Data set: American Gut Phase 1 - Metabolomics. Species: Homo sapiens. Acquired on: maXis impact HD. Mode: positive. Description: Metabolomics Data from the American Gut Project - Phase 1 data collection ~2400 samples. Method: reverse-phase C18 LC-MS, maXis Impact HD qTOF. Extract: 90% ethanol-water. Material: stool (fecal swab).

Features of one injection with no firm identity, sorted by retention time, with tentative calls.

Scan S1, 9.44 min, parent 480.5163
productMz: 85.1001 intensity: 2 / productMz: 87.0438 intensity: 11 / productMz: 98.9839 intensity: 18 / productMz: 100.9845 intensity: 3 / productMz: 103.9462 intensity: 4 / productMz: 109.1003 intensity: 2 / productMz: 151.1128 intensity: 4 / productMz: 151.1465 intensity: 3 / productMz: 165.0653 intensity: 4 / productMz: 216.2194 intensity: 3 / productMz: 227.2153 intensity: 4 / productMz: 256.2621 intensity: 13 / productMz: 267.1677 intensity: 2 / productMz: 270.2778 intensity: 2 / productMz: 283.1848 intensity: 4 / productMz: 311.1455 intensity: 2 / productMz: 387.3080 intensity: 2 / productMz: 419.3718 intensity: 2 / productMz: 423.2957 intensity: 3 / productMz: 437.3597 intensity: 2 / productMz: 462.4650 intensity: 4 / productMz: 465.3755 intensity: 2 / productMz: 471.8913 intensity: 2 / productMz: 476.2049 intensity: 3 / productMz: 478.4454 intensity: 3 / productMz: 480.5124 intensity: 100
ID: Best ion formula, uncertain: C32H66NO+. A better scan would help confirm this.

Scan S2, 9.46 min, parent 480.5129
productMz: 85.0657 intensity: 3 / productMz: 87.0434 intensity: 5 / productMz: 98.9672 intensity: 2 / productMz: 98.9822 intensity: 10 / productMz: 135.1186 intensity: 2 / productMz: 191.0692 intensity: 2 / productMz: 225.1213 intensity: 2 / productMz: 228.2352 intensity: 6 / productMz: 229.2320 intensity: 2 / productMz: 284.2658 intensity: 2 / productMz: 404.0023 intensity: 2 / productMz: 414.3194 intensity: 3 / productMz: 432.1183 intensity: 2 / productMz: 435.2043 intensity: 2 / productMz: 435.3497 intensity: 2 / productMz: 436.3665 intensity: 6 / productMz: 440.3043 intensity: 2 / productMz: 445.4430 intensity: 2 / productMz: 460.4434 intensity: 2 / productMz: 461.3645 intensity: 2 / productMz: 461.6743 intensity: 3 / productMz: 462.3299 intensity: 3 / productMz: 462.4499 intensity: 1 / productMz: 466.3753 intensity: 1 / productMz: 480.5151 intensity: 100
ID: Best ion formula, uncertain: C32H66NO+. A better scan would help confirm this.

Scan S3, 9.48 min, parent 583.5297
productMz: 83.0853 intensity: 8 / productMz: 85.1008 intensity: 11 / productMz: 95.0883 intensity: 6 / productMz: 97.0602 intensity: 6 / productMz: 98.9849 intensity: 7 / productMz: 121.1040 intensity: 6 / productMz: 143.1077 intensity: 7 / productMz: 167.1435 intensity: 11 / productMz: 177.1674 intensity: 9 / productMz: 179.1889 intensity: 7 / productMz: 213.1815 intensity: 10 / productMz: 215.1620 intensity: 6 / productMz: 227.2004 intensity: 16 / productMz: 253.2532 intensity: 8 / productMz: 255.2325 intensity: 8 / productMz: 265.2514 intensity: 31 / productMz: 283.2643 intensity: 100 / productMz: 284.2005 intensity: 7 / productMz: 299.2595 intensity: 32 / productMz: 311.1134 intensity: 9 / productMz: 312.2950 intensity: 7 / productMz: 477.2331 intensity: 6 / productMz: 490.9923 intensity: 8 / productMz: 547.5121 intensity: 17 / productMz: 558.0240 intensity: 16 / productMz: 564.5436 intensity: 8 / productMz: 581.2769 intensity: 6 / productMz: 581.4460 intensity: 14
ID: Best ion formula, uncertain: C36H71O5+. (p = 0.83).
Peak formulas, by exact mass: 83.0853 = C6H11+; 85.1008 = C6H13+; 167.1435 = C11H19O+; 227.2004 = C14H27O2+; 253.2532 = C17H33O+; 255.2325 = C16H31O2+; 265.2514 = C18H33O+; 283.2643 = C18H35O2+
Structure candidates for C36H70O5 [M+H]+, most likely first: 0.09 2-(2-hexadecanoyloxyethoxy)ethyl hexadecanoate, CCCCCCCCCCCCCCCC(=O)OCCOCCOC(=O)CCCCCCCCCCCCCCC; 0.06 12-(12-hydroxyoctadecanoyloxy)octadecanoic acid, CCCCCCC(O)CCCCCCCCCCC(=O)OC(CCCCCC)CCCCCCCCCCC(=O)O; 0.85 none of these

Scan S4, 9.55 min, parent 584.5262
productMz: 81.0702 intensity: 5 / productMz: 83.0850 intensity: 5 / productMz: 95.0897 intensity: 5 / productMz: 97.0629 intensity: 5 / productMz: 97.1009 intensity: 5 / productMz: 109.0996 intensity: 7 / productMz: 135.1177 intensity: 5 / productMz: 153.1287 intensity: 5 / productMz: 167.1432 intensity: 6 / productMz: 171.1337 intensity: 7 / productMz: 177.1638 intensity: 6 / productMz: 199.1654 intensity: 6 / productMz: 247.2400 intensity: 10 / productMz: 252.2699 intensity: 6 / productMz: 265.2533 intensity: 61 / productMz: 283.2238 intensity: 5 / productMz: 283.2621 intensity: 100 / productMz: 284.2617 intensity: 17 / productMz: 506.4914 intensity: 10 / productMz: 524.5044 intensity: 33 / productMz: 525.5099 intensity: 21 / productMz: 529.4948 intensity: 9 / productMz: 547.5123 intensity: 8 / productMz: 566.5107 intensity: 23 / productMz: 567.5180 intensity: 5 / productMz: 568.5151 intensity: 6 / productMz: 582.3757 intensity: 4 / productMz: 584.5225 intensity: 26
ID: Best ion formula, uncertain: C35H70NO5+. (p = 0.56).
Peak formulas, by exact mass: 81.0702 = C6H9+; 83.0850 = C6H11+; 97.1009 = C7H13+; 167.1432 = C11H19O+; 177.1638 = C13H21+; 247.2400 = C18H31+; 265.2533 = C18H33O+; 283.2621 = C18H35O2+; 506.4914 = C33H64NO2+ (loss of C2H6O3); 524.5044 = C33H66NO3+ (loss of C2H4O2); 566.5107 = C35H68NO4+ (loss of H2O); 584.5225 = C35H70NO5+ (precursor)

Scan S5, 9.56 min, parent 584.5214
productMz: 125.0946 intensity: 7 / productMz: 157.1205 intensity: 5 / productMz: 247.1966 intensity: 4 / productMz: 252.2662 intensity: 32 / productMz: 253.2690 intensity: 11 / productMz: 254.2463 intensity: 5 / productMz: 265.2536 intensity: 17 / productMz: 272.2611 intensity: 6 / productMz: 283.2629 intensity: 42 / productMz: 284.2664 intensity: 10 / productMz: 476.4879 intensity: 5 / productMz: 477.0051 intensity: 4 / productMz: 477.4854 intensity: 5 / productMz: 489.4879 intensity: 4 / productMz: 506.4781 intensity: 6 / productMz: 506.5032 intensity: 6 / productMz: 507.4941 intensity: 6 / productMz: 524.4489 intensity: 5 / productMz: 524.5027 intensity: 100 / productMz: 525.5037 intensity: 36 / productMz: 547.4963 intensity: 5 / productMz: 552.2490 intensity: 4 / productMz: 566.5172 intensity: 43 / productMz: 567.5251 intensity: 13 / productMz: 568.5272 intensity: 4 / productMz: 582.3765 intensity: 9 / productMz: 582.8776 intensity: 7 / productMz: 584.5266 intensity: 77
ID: Best ion formula, uncertain: C35H70NO5+. A better scan would help confirm this. (p = 0.89).
Peak formulas, by exact mass: 254.2463 = C16H32NO+; 265.2536 = C18H33O+; 283.2629 = C18H35O2+; 524.5027 = C33H66NO3+ (loss of C2H4O2); 584.5266 = C35H70NO5+ (precursor)

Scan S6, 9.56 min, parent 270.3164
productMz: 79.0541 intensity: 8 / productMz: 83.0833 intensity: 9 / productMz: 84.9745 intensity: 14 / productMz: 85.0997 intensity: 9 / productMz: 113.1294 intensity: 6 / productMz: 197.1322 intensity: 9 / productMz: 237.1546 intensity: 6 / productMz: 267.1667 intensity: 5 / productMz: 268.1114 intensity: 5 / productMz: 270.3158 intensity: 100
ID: Best ion formula, uncertain: C18H40N+.

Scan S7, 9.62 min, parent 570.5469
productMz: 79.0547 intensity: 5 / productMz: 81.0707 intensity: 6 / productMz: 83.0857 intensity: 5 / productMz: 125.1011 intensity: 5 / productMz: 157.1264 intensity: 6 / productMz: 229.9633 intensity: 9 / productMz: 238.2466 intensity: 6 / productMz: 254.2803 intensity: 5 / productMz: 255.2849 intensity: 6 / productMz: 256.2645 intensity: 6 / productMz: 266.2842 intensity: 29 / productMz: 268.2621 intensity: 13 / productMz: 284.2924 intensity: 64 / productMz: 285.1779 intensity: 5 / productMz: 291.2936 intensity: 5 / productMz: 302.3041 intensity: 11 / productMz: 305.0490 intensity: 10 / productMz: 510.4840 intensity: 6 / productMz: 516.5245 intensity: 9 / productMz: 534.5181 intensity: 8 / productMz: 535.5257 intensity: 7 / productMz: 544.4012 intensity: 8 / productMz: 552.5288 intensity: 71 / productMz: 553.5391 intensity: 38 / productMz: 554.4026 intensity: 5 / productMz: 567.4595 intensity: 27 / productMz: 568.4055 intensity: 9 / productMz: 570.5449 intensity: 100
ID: Best ion formula, uncertain: C35H72NO4+.

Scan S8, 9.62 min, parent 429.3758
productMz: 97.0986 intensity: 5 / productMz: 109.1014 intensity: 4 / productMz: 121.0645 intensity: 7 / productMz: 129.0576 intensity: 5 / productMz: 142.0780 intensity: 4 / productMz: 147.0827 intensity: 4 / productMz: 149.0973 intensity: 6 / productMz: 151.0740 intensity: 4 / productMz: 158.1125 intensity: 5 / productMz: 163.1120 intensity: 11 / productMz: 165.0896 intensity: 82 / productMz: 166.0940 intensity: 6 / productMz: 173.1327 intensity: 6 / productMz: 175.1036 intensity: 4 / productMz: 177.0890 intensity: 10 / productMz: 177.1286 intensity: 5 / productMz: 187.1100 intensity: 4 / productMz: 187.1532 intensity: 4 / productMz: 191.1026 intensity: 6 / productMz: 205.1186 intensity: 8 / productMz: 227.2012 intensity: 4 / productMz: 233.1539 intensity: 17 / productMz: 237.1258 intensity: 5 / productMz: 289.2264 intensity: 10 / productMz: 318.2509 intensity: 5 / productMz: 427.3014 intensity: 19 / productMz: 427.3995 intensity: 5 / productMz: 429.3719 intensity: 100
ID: By mass alone: 173.1327 C13H17+, 163.1120 C11H15O+, 109.1014 C8H13+. No formula scored well. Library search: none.
